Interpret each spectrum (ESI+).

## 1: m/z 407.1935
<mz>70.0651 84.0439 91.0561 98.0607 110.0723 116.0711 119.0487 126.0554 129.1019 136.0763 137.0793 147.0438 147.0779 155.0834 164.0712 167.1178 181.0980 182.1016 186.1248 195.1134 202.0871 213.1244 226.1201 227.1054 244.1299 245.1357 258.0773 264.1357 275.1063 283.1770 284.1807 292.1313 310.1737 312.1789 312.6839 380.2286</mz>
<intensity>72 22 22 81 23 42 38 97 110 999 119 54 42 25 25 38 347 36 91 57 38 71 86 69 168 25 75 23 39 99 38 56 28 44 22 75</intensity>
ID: Tentatively Tyr-Gln-Pro, NC(=O)CCC(NC(=O)C(N)Cc1ccc(O)cc1)C(=O)N1CCCC1C(=O)O or a related isomer (C19H26N4O6, [M+H]+). Class: Carboxylic acids and derivatives. Confidence 0.56. It comes off at 1.5 min.
Candidates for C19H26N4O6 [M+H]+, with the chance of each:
Tyr-Gln-Pro, NC(=O)CCC(NC(=O)C(N)Cc1ccc(O)cc1)C(=O)N1CCCC1C(=O)O 0.56
something else 0.44
Annotated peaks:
m/z 70.0651 C4H8N+
m/z 98.0607 C5H8NO+
m/z 116.0711 C5H10NO2+
m/z 126.0554 C6H8NO2+
m/z 129.1019 C6H13N2O+
m/z 136.0763 C8H10NO+
m/z 147.0438 C9H7O2+
m/z 147.0779 C5H11N2O3+
m/z 181.0980 C9H13N2O2+
m/z 186.1248 C8H16N3O2+
m/z 213.1244 C10H17N2O3+
m/z 226.1201 C10H16N3O3+
m/z 244.1299 C10H18N3O4+
m/z 258.0773 C14H12NO4+
m/z 283.1770 C13H23N4O3+
m/z 292.1313 C14H18N3O4+

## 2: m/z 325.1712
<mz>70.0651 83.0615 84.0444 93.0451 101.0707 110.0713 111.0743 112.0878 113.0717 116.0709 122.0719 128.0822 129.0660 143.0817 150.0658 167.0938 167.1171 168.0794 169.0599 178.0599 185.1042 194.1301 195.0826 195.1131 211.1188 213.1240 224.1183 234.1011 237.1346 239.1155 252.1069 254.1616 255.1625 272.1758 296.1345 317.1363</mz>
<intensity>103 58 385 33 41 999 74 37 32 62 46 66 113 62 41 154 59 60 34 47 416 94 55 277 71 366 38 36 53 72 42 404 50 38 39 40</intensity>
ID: Fragments with one fitting formula: 143.0817 C6H11N2O2+, 129.0660 C5H9N2O2+, 128.0822 C5H10N3O+, 116.0709 C5H10NO2+, 110.0713 C5H8N3+, 84.0444 C4H6NO+, 83.0615 C4H7N2+, 70.0651 C4H8N+. Commonly read as 110.0713 (histidine immonium), 84.0444 (glutamate or glutamine fragment), though other structures fit. No confident formula. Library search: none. It comes off at 1.4 min.

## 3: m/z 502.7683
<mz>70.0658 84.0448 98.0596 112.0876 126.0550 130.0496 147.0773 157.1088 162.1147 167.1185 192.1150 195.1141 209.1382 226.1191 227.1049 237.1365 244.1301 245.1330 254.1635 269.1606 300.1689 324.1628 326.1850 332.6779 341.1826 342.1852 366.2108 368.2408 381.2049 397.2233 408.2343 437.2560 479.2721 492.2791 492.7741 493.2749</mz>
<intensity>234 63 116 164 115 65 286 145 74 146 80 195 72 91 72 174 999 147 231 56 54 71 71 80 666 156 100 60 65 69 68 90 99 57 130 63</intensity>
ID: Fragments with one fitting formula: 157.1088 C6H13N4O+, 130.0496 C5H8NO3+, 84.0448 C4H6NO+, 70.0658 C4H8N+. Commonly read as 70.0658 (proline immonium), though other structures fit. No confident formula. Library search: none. It comes off at 1.5 min.

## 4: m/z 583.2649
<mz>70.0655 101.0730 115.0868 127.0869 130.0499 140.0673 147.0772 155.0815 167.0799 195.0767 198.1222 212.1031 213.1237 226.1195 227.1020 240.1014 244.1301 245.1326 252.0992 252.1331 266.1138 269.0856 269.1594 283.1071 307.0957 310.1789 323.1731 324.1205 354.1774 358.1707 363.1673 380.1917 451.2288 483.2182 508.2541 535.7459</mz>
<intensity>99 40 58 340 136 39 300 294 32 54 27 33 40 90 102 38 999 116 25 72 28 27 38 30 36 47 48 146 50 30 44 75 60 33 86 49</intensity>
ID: Fragments with one fitting formula: 147.0772 C5H11N2O3+, 130.0499 C5H8NO3+, 115.0868 C5H11N2O+, 70.0655 C4H8N+. No confident formula. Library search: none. It comes off at 1.6 min.

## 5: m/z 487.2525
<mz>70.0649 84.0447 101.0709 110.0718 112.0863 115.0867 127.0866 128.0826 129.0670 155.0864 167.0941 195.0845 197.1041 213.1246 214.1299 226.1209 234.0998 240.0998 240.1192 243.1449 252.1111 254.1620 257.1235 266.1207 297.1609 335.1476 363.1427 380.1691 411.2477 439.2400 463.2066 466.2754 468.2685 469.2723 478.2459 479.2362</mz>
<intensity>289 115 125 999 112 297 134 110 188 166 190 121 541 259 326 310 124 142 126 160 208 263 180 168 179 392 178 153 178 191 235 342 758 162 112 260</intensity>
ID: Fragments with one fitting formula: 115.0867 C5H11N2O+, 101.0709 C4H9N2O+, 84.0447 C4H6NO+, 70.0649 C4H8N+. Commonly read as 70.0649 (proline immonium), though other structures fit. No confident formula. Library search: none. It comes off at 1.3 min.

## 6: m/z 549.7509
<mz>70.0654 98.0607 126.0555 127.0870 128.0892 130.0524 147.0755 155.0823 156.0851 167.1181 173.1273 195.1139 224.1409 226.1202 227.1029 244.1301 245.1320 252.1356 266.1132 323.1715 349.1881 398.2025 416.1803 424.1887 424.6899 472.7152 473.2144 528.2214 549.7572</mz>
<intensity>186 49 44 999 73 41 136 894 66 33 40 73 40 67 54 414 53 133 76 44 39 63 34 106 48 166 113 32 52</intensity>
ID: Fragments with one fitting formula: 70.0654 C4H8N+. Commonly read as 70.0654 (proline immonium), though other structures fit. No confident formula. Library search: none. It comes off at 1.6 min.

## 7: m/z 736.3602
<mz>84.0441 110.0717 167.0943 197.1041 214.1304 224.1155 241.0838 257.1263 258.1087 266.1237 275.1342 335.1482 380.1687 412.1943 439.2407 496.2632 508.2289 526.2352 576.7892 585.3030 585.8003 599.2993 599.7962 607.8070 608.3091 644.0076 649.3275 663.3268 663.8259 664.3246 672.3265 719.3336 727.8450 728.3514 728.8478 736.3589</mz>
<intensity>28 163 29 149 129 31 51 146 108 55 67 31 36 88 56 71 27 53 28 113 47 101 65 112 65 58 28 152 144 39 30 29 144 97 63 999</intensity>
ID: Neutral losses: NH3 to 719.3336. Fragments with one fitting formula: 110.0717 C5H8N3+, 84.0441 C4H6NO+. Commonly read as 110.0717 (histidine immonium), 84.0441 (glutamate or glutamine fragment), though other structures fit. No confident formula. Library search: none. It comes off at 1.4 min.

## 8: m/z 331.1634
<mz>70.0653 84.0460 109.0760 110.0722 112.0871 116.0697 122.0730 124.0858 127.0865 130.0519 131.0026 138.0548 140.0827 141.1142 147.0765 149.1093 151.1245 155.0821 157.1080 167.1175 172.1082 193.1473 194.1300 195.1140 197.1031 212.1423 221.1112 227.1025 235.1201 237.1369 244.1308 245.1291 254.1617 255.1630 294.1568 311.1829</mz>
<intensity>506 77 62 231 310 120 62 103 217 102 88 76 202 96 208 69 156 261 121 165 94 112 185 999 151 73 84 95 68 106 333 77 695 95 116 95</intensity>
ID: Ion formula probably C13H23N4O6+. Confidence 0.69. It comes off at 1.5 min.
Candidates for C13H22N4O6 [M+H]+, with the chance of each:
Ser-Pro-Gln, NC(=O)CCC(NC(=O)C1CCCN1C(=O)C(N)CO)C(=O)O 0.39
something else 0.61
Annotated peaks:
m/z 70.0653 C4H8N+
m/z 109.0760 C6H9N2+
m/z 110.0722 C5H8N3+
m/z 112.0871 C5H10N3+
m/z 127.0865 C6H11N2O+
m/z 138.0548 C7H8NO2+
m/z 140.0827 C6H10N3O+
m/z 141.1142 C6H13N4+
m/z 147.0765 C5H11N2O3+
m/z 151.1245 C9H15N2+
m/z 172.1082 C7H14N3O2+
m/z 193.1473 C12H19NO+•
m/z 194.1300 C10H16N3O+
m/z 227.1025 C10H15N2O4+
m/z 235.1201 C11H15N4O2+ (C2H8O4 lost)
m/z 244.1308 C10H18N3O4+ (C3H5NO2 lost)

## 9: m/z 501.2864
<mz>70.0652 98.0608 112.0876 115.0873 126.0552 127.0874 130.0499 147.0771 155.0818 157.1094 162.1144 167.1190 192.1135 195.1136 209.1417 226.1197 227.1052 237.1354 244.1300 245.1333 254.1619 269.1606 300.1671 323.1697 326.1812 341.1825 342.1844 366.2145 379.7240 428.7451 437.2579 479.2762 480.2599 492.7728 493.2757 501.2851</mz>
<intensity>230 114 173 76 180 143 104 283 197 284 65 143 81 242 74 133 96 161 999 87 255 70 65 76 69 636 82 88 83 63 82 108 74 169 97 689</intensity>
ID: Fragments with one fitting formula: 167.1190 C9H15N2O+, 147.0771 C5H11N2O3+, 130.0499 C5H8NO3+, 127.0874 C6H11N2O+, 115.0873 C5H11N2O+, 98.0608 C5H8NO+, 70.0652 C4H8N+. Commonly read as 70.0652 (proline immonium), though other structures fit. No confident formula. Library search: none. It comes off at 1.5 min.

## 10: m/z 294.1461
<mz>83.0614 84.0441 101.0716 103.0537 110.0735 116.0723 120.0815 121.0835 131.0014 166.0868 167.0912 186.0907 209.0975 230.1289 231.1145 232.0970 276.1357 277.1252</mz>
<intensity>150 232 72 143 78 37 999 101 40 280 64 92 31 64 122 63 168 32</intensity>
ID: Likely Gln-Phe, NC(=O)CCC(N)C(=O)NC(Cc1ccccc1)C(=O)O or a close isomer (C14H19N3O4, [M+H]+). Confidence 0.75. It comes off at 1.3 min.
Candidates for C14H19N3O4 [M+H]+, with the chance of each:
Gln-Phe, NC(=O)CCC(N)C(=O)NC(Cc1ccccc1)C(=O)O 0.75
something else 0.25
Annotated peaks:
m/z 83.0614 C4H7N2+
m/z 84.0441 C4H6NO+
m/z 101.0716 C4H9N2O+
m/z 103.0537 C8H7+
m/z 120.0815 C8H10N+
m/z 166.0868 C9H12NO2+
m/z 230.1289 C13H16N3O+ (CH2O2 + H2O lost)
m/z 231.1145 C13H15N2O2+ (CH5NO2 lost)
m/z 232.0970 C13H14NO3+ (CH6N2O lost)
m/z 276.1357 C14H18N3O3+ (H2O lost)

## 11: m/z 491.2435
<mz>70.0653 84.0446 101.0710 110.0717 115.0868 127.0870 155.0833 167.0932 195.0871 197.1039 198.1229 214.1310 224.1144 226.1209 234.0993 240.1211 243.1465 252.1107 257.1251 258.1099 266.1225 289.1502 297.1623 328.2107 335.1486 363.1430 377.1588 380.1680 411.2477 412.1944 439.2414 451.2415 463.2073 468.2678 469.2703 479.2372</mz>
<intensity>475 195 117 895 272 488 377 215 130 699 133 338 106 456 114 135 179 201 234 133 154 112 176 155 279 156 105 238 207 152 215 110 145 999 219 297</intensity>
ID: Fragments with one fitting formula: 115.0868 C5H11N2O+, 110.0717 C5H8N3+, 101.0710 C4H9N2O+, 84.0446 C4H6NO+, 70.0653 C4H8N+. Commonly read as 110.0717 (histidine immonium), 84.0446 (glutamate or glutamine fragment), 70.0653 (proline immonium), though other structures fit. No confident formula. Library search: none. It comes off at 1.4 min.

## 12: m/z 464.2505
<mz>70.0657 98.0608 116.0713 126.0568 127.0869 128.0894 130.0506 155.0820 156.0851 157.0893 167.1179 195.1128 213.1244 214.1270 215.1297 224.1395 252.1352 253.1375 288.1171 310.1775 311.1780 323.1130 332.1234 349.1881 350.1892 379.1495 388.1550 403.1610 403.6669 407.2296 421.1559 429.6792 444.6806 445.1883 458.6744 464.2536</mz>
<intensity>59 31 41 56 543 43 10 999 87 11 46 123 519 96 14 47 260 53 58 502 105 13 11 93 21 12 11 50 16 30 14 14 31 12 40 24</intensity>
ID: Likely NCC(=O)N1CCCC1C(=O)N1CCCC1C(=O)N1CCCC1C(=O)N1CCCC1C(=O)O or a close isomer (C22H33N5O6, [M+H]+). Confidence 0.73. It comes off at 1.4 min.
Candidates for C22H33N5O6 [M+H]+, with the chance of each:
NCC(=O)N1CCCC1C(=O)N1CCCC1C(=O)N1CCCC1C(=O)N1CCCC1C(=O)O 0.73
something else 0.27
Annotated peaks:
m/z 70.0657 C4H8N+
m/z 116.0713 C5H10NO2+
m/z 127.0869 C6H11N2O+
m/z 167.1179 C9H15N2O+
m/z 213.1244 C10H17N2O3+
m/z 224.1395 C11H18N3O2+
m/z 252.1352 C12H18N3O3+
m/z 310.1775 C15H24N3O4+
m/z 349.1881 C17H25N4O4+
m/z 464.2536 C22H34N5O6+ (precursor)

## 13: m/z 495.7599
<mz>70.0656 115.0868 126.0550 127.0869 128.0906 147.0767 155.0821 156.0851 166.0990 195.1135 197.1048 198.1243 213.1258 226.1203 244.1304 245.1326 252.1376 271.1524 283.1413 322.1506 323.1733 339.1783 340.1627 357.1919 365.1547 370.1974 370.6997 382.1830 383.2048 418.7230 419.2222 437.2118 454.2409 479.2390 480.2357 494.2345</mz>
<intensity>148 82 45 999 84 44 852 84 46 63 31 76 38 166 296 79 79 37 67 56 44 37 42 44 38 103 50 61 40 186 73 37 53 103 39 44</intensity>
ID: Fragments with one fitting formula: 115.0868 C5H11N2O+, 70.0656 C4H8N+. No confident formula. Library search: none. It comes off at 1.6 min.

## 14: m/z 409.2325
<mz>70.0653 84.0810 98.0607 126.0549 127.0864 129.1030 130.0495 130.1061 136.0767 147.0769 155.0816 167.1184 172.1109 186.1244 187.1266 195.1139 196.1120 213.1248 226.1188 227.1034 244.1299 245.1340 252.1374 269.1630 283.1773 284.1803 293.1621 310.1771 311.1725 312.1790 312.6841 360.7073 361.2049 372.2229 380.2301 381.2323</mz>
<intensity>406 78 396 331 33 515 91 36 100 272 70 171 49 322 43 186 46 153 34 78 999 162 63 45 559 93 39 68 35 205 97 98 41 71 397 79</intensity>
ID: Fragments with one fitting formula: 147.0769 C5H11N2O3+, 136.0767 C8H10NO+, 130.0495 C5H8NO3+, 129.1030 C6H13N2O+, 98.0607 C5H8NO+, 84.0810 C5H10N+, 70.0653 C4H8N+. Commonly read as 70.0653 (proline immonium), though other structures fit. No confident formula. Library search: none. It comes off at 1.4 min.

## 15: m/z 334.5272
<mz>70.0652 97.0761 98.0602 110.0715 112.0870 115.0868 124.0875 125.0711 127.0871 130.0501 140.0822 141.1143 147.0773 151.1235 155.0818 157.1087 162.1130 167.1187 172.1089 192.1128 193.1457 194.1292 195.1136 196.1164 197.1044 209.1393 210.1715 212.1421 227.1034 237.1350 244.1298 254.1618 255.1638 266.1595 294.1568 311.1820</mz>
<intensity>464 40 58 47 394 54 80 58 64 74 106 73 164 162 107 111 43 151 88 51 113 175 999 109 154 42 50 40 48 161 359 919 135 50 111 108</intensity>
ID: Fragments with one fitting formula: 130.0501 C5H8NO3+, 127.0871 C6H11N2O+, 115.0868 C5H11N2O+, 112.0870 C5H10N3+, 70.0652 C4H8N+. Commonly read as 70.0652 (proline immonium), though other structures fit. No confident formula. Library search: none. It comes off at 1.6 min.

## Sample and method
Species: Homo sapiens
Instrument: maXis
Preparation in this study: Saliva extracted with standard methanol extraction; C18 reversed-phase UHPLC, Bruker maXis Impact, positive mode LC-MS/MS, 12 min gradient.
This injection: extract: methanol; material: saliva; method: Vials; time: time point 6
Study: SEED - Saliva Metabolomics
